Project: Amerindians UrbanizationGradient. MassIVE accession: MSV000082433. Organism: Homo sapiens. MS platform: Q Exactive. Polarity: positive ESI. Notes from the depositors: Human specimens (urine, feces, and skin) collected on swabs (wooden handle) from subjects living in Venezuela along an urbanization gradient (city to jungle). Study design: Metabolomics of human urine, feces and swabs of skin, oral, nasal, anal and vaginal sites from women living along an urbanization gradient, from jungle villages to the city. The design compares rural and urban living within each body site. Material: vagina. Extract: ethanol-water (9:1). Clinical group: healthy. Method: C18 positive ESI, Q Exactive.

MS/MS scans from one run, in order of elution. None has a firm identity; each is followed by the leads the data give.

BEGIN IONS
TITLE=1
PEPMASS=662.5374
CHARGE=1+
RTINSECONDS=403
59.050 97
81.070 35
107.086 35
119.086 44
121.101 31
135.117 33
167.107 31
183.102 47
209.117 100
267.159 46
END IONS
Tentative formulas, best first: C40H72NO6+ 0.55. Assuming C40H72NO6+: main product ions: 267.159 C15H23O4+, 209.117 C12H17O3+, 183.102 C10H15O3+, 167.107 C10H15O2+, 119.086 C9H11+, 107.086 C8H11+, 81.070 C6H9+, 59.050 C3H7O+.

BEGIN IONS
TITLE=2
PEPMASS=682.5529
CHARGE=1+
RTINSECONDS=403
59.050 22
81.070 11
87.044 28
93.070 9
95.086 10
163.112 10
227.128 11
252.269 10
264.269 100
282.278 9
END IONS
By mass alone: 95.086 C7H11+, 93.070 C7H9+, 87.044 C4H7O2+, 81.070 C6H9+, 59.050 C3H7O+. Tentative formulas, best first: C40H77NO5P+ 0.30.

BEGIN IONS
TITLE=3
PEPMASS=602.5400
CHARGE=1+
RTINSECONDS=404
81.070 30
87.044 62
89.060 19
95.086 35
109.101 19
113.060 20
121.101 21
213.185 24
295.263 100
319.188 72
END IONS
By mass alone: 109.101 C8H13+, 95.086 C7H11+, 89.060 C4H9O2+, 87.044 C4H7O2+, 81.070 C6H9+. Commonly read as 89.060 (polyethylene glycol unit), though other structures fit.

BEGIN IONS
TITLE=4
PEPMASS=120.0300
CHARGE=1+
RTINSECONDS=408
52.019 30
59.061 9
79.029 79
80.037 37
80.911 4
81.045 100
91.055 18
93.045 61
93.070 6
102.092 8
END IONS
By mass alone: 81.045 C4H5N2+, 52.019 C3H2N+.

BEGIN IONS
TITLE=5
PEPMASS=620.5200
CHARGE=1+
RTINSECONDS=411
81.070 90 C6H9+
93.070 67 C7H9+
95.086 76 C7H11+
107.086 89 C8H11+
109.101 50 C8H13+
121.101 65
149.133 80 C11H17+
165.091 78 C10H13O2+
183.102 100 C10H15O3+
396.373 71
END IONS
Ion formula probably C38H70NO5+.

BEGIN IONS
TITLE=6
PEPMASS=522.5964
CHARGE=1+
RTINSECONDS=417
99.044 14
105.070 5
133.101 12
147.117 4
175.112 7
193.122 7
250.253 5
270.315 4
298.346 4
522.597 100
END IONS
Ion formula probably C36H76N+. This scan alone may not settle the call.

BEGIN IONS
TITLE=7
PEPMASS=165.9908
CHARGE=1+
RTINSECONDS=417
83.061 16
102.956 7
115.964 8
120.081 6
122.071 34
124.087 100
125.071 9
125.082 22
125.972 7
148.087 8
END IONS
No annotation.

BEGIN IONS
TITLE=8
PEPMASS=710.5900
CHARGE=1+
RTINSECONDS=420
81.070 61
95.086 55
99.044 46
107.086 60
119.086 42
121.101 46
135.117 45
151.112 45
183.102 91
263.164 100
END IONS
By mass alone: 119.086 C9H11+, 107.086 C8H11+, 95.086 C7H11+, 81.070 C6H9+. Tentative formulas, best first: C42H80NO7+ 0.32.

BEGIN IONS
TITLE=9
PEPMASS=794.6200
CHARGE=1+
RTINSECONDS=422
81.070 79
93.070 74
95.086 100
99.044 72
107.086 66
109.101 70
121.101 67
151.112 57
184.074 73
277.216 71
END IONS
By mass alone: 109.101 C8H13+, 107.086 C8H11+, 95.086 C7H11+, 93.070 C7H9+, 81.070 C6H9+.

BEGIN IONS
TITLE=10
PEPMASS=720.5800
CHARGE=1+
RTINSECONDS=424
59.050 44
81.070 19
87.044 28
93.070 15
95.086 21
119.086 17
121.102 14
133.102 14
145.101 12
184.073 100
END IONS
By mass alone: 145.101 C11H13+, 119.086 C9H11+, 95.086 C7H11+, 93.070 C7H9+, 87.044 C4H7O2+, 81.070 C6H9+, 59.050 C3H7O+.

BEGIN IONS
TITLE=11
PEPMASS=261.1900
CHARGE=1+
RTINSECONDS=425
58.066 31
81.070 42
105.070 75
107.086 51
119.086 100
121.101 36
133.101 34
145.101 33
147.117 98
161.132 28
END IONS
By mass alone: 58.066 C3H8N+.

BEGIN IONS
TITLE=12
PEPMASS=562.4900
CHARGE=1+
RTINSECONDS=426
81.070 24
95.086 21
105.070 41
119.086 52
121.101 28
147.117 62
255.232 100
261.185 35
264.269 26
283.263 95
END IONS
By mass alone: 147.117 C11H15+, 119.086 C9H11+, 105.070 C8H9+, 95.086 C7H11+, 81.070 C6H9+.

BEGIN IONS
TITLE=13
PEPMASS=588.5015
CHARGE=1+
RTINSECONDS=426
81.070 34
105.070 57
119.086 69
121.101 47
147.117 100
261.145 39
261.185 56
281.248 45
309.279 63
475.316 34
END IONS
By mass alone: 147.117 C11H15+, 119.086 C9H11+, 105.070 C8H9+, 81.070 C6H9+. Tentative formulas, best first: C37H66NO4+ 0.34; C34H70NO4S+ 0.08.

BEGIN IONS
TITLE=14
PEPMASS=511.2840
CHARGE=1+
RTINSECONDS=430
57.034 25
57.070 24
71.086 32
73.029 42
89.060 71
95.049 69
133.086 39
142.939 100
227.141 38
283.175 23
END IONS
By mass alone: 89.060 C4H9O2+, 73.029 C3H5O2+, 71.086 C5H11+, 57.070 C4H9+, 57.034 C3H5O+. Commonly read as 89.060 (polyethylene glycol unit), though other structures fit.

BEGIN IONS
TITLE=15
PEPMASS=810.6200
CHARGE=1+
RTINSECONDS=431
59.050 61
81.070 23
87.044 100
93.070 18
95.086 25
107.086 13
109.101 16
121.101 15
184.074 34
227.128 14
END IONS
By mass alone: 109.101 C8H13+, 107.086 C8H11+, 95.086 C7H11+, 93.070 C7H9+, 87.044 C4H7O2+, 81.070 C6H9+, 59.050 C3H7O+.

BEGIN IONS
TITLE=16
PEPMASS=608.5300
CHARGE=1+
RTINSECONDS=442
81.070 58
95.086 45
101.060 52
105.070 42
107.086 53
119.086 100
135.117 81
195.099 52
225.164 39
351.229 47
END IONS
By mass alone: 119.086 C9H11+, 107.086 C8H11+, 105.070 C8H9+, 95.086 C7H11+, 81.070 C6H9+.

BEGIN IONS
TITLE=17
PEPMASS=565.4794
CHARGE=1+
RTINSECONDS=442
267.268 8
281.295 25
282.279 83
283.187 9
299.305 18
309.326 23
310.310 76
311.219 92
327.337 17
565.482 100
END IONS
Tentative formulas, best first: C30H65N2O7+ 0.11.

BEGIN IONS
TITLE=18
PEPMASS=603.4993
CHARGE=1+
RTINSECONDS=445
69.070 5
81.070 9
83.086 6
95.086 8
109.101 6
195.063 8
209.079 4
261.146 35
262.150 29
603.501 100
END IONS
By mass alone: 109.101 C8H13+, 95.086 C7H11+, 83.086 C6H11+, 81.070 C6H9+, 69.070 C5H9+.

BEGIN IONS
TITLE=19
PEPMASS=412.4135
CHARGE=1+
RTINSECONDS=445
57.070 54 C4H9+
69.070 65 C5H9+
71.086 40 C5H11+
81.070 100 C6H9+
83.086 61 C6H11+
95.086 96 C7H11+
97.101 59 C7H13+
109.101 55 C8H13+
135.117 38
412.415 53 C26H54NO2+ (precursor)
END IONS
Ion formula probably C26H54NO2+.

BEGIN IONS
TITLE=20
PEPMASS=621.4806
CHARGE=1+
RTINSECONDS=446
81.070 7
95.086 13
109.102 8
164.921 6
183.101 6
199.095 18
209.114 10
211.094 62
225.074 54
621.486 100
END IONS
By mass alone: 109.102 C8H13+, 95.086 C7H11+, 81.070 C6H9+.

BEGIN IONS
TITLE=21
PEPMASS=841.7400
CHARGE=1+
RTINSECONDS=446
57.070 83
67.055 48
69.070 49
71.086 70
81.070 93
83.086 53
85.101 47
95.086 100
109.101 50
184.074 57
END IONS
By mass alone: 109.101 C8H13+, 95.086 C7H11+, 85.101 C6H13+, 83.086 C6H11+, 81.070 C6H9+, 71.086 C5H11+, 69.070 C5H9+, 67.055 C5H7+, 57.070 C4H9+.

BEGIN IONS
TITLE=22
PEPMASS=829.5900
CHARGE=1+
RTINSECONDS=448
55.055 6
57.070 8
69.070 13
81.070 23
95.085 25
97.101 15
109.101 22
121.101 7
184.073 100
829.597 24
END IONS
By mass alone: 109.101 C8H13+, 97.101 C7H13+, 95.085 C7H11+, 81.070 C6H9+, 69.070 C5H9+, 57.070 C4H9+, 55.055 C4H7+.

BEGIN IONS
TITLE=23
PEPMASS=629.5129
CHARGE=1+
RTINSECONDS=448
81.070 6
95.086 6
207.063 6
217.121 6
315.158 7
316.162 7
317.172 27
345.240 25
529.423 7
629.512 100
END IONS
Ion formula probably C40H69O5+. This scan alone may not settle the call.

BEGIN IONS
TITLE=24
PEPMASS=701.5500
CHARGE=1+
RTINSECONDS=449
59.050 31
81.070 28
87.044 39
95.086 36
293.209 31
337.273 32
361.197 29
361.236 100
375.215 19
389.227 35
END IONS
By mass alone: 95.086 C7H11+, 87.044 C4H7O2+, 81.070 C6H9+, 59.050 C3H7O+.

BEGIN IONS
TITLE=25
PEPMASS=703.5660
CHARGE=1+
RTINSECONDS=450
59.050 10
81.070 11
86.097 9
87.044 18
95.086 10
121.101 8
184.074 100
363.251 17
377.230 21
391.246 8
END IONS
By mass alone: 95.086 C7H11+, 87.044 C4H7O2+, 86.097 C5H12N+, 81.070 C6H9+, 59.050 C3H7O+.

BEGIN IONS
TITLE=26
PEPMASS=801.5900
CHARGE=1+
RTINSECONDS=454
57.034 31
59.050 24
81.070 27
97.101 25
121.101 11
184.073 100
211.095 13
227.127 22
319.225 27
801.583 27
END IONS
By mass alone: 97.101 C7H13+, 81.070 C6H9+, 59.050 C3H7O+, 57.034 C3H5O+.

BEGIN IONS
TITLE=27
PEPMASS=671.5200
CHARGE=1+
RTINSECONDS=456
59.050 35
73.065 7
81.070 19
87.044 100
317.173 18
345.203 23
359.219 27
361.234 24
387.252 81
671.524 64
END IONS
By mass alone: 87.044 C4H7O2+, 81.070 C6H9+, 59.050 C3H7O+. Tentative formulas, best first: C37H71N2O8+ 0.13.

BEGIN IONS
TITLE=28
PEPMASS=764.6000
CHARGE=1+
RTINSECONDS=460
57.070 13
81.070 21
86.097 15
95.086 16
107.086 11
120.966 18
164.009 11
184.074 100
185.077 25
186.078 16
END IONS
By mass alone: 107.086 C8H11+, 95.086 C7H11+, 86.097 C5H12N+, 81.070 C6H9+, 57.070 C4H9+.

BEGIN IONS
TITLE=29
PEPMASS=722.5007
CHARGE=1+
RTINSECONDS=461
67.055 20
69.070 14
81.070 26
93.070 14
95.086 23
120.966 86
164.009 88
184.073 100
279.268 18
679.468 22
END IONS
By mass alone: 95.086 C7H11+, 93.070 C7H9+, 81.070 C6H9+, 69.070 C5H9+, 67.055 C5H7+.

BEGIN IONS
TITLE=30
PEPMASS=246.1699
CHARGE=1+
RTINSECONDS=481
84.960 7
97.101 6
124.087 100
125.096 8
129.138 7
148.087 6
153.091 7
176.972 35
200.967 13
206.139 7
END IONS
Ion formula probably C12H24NO4+.

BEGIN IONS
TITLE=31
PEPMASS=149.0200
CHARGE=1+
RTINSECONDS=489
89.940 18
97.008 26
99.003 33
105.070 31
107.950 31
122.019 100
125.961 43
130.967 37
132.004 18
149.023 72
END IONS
Unknown.

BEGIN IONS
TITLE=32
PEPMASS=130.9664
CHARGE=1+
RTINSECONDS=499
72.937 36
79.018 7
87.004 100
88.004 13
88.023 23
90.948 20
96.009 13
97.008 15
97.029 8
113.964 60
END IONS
Probably not a sample metabolite as such: iron adduct ion, FeC2H5NO2+.

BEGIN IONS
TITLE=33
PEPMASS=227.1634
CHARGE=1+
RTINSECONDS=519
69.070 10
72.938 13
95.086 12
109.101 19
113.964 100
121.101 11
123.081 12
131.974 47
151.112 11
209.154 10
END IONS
Ion formula probably C13H23O3+. Some main peaks are unassigned, so the spectrum may be mixed.

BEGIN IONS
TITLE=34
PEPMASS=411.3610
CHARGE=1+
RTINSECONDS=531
57.071 9 C4H9+
81.070 35 C6H9+
95.086 16 C7H11+
109.101 9 C8H13+
123.117 9 C9H15+
147.118 9 C11H15+
180.973 7
234.782 7
408.287 7
411.364 100 C29H47O+ (precursor)
END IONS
Ion formula probably C29H47O+.
